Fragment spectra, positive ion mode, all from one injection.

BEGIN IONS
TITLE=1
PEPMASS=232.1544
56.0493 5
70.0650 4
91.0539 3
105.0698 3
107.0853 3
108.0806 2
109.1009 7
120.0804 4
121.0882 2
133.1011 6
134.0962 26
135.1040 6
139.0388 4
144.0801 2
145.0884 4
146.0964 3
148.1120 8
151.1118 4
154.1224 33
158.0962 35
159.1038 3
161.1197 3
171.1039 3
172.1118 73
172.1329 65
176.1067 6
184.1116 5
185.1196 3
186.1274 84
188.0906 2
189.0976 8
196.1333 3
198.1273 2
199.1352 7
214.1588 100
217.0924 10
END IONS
Composition C11H22NO4+; not identified further. This scan alone may not settle the call. Retention time: 3.0 min.

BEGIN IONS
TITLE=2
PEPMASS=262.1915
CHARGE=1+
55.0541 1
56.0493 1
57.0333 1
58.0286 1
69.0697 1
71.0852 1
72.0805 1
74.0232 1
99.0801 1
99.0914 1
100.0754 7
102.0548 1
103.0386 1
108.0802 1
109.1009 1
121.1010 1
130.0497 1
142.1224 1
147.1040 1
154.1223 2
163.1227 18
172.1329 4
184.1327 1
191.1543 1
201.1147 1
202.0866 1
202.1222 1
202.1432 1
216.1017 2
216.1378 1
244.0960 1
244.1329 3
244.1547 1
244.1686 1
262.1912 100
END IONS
Low-mass fragments fit 163.1227 C10H15N2+, 154.1223 C9H16NO+, 142.1224 C8H16NO+, 100.0754 C5H10NO+, 99.0801 C6H11O+, 72.0805 C4H10N+, 58.0286 C2H4NO+. Tentative formulas, best first: C15H24N3O+ 0.13. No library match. Retention time: 3.0 min.

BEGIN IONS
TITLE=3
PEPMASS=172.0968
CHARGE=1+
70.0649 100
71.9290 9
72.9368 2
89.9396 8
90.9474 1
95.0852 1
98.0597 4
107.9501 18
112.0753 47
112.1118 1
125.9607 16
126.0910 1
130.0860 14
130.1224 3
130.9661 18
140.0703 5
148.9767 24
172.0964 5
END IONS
C8H14NO3+; most likely C8H13NO3 as [M+H]+. No structure assigned. (p = 0.86). Retention time: 3.0 min.
Peak assignments: 70.0649: C4H8N+ loss of C4H6O3; 98.0597: C5H8NO+ loss of C3H6O2; 112.0753: C6H10NO+ loss of C2H4O2; 130.0860: C6H12NO2+ loss of C2H2O; 140.0703: C7H10NO2+ loss of CH4O; 172.0964: C8H14NO3+ precursor

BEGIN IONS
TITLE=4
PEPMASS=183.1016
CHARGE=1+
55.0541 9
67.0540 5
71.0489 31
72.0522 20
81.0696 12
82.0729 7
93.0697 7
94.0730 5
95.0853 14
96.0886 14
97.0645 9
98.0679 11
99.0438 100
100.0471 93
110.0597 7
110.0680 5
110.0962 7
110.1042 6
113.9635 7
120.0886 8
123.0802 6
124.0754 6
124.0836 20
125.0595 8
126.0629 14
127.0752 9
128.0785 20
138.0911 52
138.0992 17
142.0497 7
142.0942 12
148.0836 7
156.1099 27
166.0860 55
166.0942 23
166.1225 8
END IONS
Composition C10H15O3+; not identified further. Possibly formed in the source. Much of the strong signal is not assigned to this ion. Retention time: 3.1 min.

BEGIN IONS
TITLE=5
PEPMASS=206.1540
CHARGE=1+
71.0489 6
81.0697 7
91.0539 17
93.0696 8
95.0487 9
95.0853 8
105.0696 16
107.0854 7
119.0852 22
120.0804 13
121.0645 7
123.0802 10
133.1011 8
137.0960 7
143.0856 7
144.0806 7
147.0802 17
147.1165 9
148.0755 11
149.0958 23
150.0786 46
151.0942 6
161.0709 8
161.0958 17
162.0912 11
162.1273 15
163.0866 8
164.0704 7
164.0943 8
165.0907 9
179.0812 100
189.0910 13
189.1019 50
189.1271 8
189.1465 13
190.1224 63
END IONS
Composition C13H20NO+; not identified further. This ion alone may not settle the call. (p = 0.93). Retention time: 3.1 min.
Peak assignments: 71.0489: C4H7O+ loss of C9H13N; 81.0697: C6H9+ loss of C7H11NO; 91.0539: C7H7+ loss of C6H13NO; 93.0696: C7H9+ loss of C6H11NO; 95.0487: C6H7O+ loss of C7H13N; 95.0853: C7H11+ loss of C6H9NO; 105.0696: C8H9+ loss of C5H11NO; 107.0854: C8H11+ loss of C5H9NO; 119.0852: C9H11+ loss of C4H9NO; 120.0804: C8H10N+ loss of C5H10O; 121.0645: C8H9O+ loss of C5H11N; 123.0802: C8H11O+ loss of C5H9N; 133.1011: C10H13+ loss of C3H7NO; 137.0960: C9H13O+ loss of C4H7N; 143.0856: C11H11+ loss of C2H9NO; 144.0806: C10H10N+ loss of C3H10O; 147.0802: C10H11O+ loss of C3H9N; 147.1165: C11H15+ loss of C2H5NO; 148.0755: C9H10NO+ loss of C4H10; 149.0958: C10H13O+ loss of C3H7N; 161.0958: C11H13O+ loss of C2H7N; 162.0912: C10H12NO+ loss of C3H8; 162.1273: C11H16N+ loss of C2H4O; 189.1271: C13H17O+ loss of NH3; 190.1224: C12H16NO+ loss of CH4

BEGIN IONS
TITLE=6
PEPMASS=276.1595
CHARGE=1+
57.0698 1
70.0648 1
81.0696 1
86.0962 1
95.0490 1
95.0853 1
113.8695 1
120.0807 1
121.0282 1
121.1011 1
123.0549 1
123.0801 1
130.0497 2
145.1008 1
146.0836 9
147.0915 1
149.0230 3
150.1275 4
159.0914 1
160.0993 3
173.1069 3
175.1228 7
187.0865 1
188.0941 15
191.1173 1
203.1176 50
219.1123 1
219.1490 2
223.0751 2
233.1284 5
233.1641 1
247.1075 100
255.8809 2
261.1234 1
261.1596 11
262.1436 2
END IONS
Likely calcium adduct ion: CaC10H26N3O3+. (p = 0.57). Retention time: 3.1 min.

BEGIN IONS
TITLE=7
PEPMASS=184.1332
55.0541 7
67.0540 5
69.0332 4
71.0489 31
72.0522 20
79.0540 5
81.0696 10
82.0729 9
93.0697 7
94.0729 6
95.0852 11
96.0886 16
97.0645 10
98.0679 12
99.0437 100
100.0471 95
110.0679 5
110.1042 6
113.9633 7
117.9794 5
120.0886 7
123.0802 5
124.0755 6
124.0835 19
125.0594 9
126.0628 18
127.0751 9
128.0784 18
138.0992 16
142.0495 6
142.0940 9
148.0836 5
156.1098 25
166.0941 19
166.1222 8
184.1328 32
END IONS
Composition C10H18NO2+; not identified further. Much of the strong signal is not assigned to this ion. Retention time: 3.1 min.

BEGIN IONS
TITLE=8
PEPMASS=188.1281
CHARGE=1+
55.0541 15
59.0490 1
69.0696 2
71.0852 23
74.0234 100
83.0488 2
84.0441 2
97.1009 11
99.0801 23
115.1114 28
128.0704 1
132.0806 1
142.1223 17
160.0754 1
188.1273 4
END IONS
[M+H]+ of C9H17NO3; best candidate, uncertain: 2-amino-4-oxononanoic acid, CCCCCC(=O)CC(N)C(=O)O. Class: Carboxylic acids and derivatives. (p = 0.69). Retention time: 3.1 min.
Peak assignments: 55.0541: C4H7+ loss of C5H11NO3; 71.0852: C5H11+ loss of C4H7NO3; 74.0234: C2H4NO2+ loss of C7H14O; 97.1009: C7H13+ loss of C2H5NO3; 99.0801: C6H11O+ loss of C3H7NO2; 115.1114: C7H15O+ loss of C2H3NO2; 142.1223: C8H16NO+ loss of CH2O2; 188.1273: C9H18NO3+ precursor
Ranked candidates for C9H17NO3 [M+H]+: 2-amino-4-oxononanoic acid, CCCCCC(=O)CC(N)C(=O)O: 69%; none of these: 31%

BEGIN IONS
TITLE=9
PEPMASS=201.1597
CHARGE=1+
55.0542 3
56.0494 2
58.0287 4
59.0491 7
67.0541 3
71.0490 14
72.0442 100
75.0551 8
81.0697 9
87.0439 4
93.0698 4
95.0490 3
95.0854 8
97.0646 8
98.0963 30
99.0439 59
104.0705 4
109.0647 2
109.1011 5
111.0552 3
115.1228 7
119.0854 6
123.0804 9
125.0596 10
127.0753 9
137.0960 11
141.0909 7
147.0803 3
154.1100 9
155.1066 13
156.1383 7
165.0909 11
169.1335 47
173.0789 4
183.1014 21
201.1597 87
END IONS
Tentative composition C10H21N2O2+. (p = 0.84). Retention time: 3.1 min.
Peak assignments: 59.0491: C3H7O+ loss of C7H14N2O; 71.0490: C4H7O+ loss of C6H14N2O; 72.0442: C3H6NO+ loss of C7H15NO; 75.0551: C2H7N2O+ loss of C8H14O; 81.0697: C6H9+ loss of C4H12N2O2; 93.0698: C7H9+ loss of C3H12N2O2; 95.0854: C7H11+ loss of C3H10N2O2; 97.0646: C6H9O+ loss of C4H12N2O; 98.0963: C6H12N+ loss of C4H9NO2; 99.0439: C5H7O2+ loss of C5H14N2; 109.1011: C8H13+ loss of C2H8N2O2; 115.1228: C6H15N2+ loss of C4H6O2; 119.0854: C9H11+ loss of CH10N2O2; 123.0804: C8H11O+ loss of C2H10N2O; 127.0753: C7H11O2+ loss of C3H10N2; 137.0960: C9H13O+ loss of CH8N2O; 141.0909: C8H13O2+ loss of C2H8N2; 155.1066: C9H15O2+ loss of CH6N2; 156.1383: C9H18NO+ loss of CH3NO; 169.1335: C9H17N2O+ loss of CH4O; 201.1597: C10H21N2O2+ precursor

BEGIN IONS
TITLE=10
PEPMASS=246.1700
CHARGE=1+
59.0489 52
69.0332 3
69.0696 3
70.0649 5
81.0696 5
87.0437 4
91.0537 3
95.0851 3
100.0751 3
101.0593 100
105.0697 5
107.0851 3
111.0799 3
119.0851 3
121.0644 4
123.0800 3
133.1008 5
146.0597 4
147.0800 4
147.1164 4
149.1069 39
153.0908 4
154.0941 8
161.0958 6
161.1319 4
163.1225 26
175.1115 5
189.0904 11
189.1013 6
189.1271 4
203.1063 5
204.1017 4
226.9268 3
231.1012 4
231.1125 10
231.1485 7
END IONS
Tentative composition C12H24NO4+. (p = 0.79). Retention time: 3.2 min.
Peak assignments: 59.0489: C3H7O+ loss of C9H17NO3; 81.0696: C6H9+ loss of C6H15NO4; 87.0437: C4H7O2+ loss of C8H17NO2; 101.0593: C5H9O2+ loss of C7H15NO2; 105.0697: C8H9+ loss of C4H15NO4; 133.1008: C10H13+ loss of C2H11NO4; 161.0958: C11H13O+ loss of CH11NO3; 175.1115: C12H15O+ loss of H9NO3

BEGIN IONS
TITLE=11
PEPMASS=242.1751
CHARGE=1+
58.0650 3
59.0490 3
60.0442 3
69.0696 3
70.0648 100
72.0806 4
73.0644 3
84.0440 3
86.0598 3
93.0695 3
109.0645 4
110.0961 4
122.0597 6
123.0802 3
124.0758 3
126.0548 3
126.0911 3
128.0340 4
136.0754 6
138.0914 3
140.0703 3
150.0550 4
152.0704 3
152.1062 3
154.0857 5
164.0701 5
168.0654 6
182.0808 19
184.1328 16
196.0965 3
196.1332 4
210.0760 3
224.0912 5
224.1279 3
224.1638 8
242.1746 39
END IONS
C13H24NO3+; most likely C13H23NO3 as [M+H]+. No structure assigned. (p = 0.82). Retention time: 3.2 min.
Peak assignments: 70.0648: C4H8N+ loss of C9H16O3; 122.0597: C7H8NO+ loss of C6H16O2; 128.0340: C5H6NO3+ loss of C8H18; 154.0857: C8H12NO2+ loss of C5H12O; 184.1328: C10H18NO2+ loss of C3H6O; 224.1638: C13H22NO2+ loss of H2O; 242.1746: C13H24NO3+ precursor

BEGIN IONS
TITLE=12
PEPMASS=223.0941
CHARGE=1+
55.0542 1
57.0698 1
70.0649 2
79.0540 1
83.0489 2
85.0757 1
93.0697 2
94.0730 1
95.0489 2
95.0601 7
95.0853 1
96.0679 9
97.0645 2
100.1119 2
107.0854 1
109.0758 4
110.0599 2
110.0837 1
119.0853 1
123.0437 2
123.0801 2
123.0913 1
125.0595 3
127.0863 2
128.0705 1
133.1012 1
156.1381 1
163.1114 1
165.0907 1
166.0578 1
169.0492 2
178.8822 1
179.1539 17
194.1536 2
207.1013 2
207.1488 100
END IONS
Composition C10H16NaO4+; not identified further. This ion alone may not settle the call. Much of the strong signal is not assigned to this ion. Retention time: 3.2 min.

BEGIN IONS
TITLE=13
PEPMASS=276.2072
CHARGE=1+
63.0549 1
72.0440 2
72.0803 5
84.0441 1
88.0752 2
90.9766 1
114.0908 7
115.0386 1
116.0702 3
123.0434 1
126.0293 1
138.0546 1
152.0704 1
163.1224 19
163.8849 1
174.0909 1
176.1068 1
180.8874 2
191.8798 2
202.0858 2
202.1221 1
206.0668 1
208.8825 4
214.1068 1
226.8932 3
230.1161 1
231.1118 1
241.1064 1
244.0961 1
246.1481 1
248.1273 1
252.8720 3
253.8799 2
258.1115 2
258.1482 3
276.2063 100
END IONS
Tentative composition C16H26N3O+. (p = 0.56). Retention time: 3.2 min.
Peak assignments: 72.0440: C3H6NO+; 72.0803: C4H10N+; 84.0441: C4H6NO+ loss of C12H20N2; 88.0752: C4H10NO+ loss of C12H16N2; 114.0908: C6H12NO+ loss of C10H14N2; 163.1224: C10H15N2+ loss of C6H11NO; 174.0909: C11H12NO+ loss of C5H14N2; 202.1221: C13H16NO+ loss of C3H10N2; 276.2063: C16H26N3O+ precursor

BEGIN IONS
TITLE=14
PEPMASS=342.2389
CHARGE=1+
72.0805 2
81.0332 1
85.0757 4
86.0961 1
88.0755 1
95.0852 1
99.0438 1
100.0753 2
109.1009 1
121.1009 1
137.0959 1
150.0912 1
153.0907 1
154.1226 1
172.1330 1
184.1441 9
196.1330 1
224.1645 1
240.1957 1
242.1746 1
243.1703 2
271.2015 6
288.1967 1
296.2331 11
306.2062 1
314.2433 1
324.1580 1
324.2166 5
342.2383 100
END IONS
C17H32N3O4+; most likely C17H31N3O4 as [M+H]+. No structure assigned. (p = 0.83). Retention time: 3.2 min.
Peak assignments: 72.0805: C4H10N+; 81.0332: C5H5O+; 85.0757: C4H9N2+; 86.0961: C5H12N+; 88.0755: C4H10NO+; 95.0852: C7H11+; 99.0438: C5H7O2+; 100.0753: C5H10NO+; 109.1009: C8H13+; 121.1009: C9H13+; 137.0959: C9H13O+; 150.0912: C9H12NO+ loss of C8H20N2O3; 153.0907: C9H13O2+ loss of C8H19N3O2; 154.1226: C9H16NO+ loss of C8H16N2O3; 172.1330: C9H18NO2+ loss of C8H14N2O2; 184.1441: C9H18N3O+ loss of C8H14O3; 196.1330: C11H18NO2+ loss of C6H14N2O2; 224.1645: C13H22NO2+ loss of C4H10N2O2; 240.1957: C14H26NO2+ loss of C3H6N2O2; 242.1746: C13H24NO3+ loss of C4H8N2O; 243.1703: C12H23N2O3+ loss of C5H9NO; 271.2015: C14H27N2O3+ loss of C3H5NO; 296.2331: C16H30N3O2+ loss of CH2O2; 314.2433: C16H32N3O3+ loss of CO; 342.2383: C17H32N3O4+ precursor

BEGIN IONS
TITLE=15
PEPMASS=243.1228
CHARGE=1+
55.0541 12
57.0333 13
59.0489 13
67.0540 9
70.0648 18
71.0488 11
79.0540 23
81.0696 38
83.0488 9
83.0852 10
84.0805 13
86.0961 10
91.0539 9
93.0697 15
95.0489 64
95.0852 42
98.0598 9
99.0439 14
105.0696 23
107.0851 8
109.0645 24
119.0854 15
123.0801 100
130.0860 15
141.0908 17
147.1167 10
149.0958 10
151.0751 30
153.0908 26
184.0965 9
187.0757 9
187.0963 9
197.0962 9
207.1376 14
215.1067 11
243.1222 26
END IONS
Precursor loses C6H10O5 to 81.0696. Low-mass fragments fit 153.0908 C9H13O2+, 151.0751 C9H11O2+, 149.0958 C10H13O+, 141.0908 C8H13O2+, 123.0801 C8H11O+, 119.0854 C9H11+, 109.0645 C7H9O+, 107.0851 C8H11+, 105.0696 C8H9+, 99.0439 C5H7O2+, 98.0598 C5H8NO+, 95.0852 C7H11+, 95.0489 C6H7O+, 93.0697 C7H9+, 91.0539 C7H7+, 86.0961 C5H12N+, 84.0805 C5H10N+, 83.0852 C6H11+, 83.0488 C5H7O+, 81.0696 C6H9+, 79.0540 C6H7+, 71.0488 C4H7O+, 70.0648 C4H8N+, 67.0540 C5H7+, 59.0489 C3H7O+, 57.0333 C3H5O+, 55.0541 C4H7+. Often a marker: 70.0648 (proline immonium); isomers are possible. No confident formula. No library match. Retention time: 3.2 min.

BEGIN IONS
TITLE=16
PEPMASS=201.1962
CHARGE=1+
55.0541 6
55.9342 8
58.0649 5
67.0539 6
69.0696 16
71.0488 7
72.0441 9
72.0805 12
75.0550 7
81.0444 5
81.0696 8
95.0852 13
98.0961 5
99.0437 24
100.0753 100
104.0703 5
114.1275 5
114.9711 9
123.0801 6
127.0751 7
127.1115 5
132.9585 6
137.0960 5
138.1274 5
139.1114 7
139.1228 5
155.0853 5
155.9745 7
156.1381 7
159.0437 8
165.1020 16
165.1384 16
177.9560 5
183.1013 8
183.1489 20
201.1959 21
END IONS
C11H25N2O+; most likely C11H24N2O as [M+H]+. No structure assigned. (p = 0.77). Retention time: 3.2 min.
Peak assignments: 55.0541: C4H7+ loss of C7H18N2O; 58.0649: C3H8N+ loss of C8H17NO; 67.0539: C5H7+ loss of C6H18N2O; 69.0696: C5H9+ loss of C6H16N2O; 71.0488: C4H7O+ loss of C7H18N2; 72.0441: C3H6NO+ loss of C8H19N; 72.0805: C4H10N+ loss of C7H15NO; 75.0550: C2H7N2O+ loss of C9H18; 81.0696: C6H9+ loss of C5H16N2O; 95.0852: C7H11+ loss of C4H14N2O; 98.0961: C6H12N+ loss of C5H13NO; 100.0753: C5H10NO+ loss of C6H15N; 114.1275: C7H16N+ loss of C4H9NO; 127.1115: C8H15O+ loss of C3H10N2; 138.1274: C9H16N+ loss of C2H9NO; 139.1228: C8H15N2+ loss of C3H10O; 156.1381: C9H18NO+ loss of C2H7N; 201.1959: C11H25N2O+ precursor
Ranked candidates for C11H24N2O [M+H]+: CCCCCCNCCCNC(C)=O (in silico): 5%; CCCC(C)NCCCCNC(C)=O: 5%; none of these: 90%

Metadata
Acquired on: Orbitrap Fusion Lumos
Sample metadata: method: positive mode, MS2, Orbitrap Fusion Lumos; material: algal extract
Dataset: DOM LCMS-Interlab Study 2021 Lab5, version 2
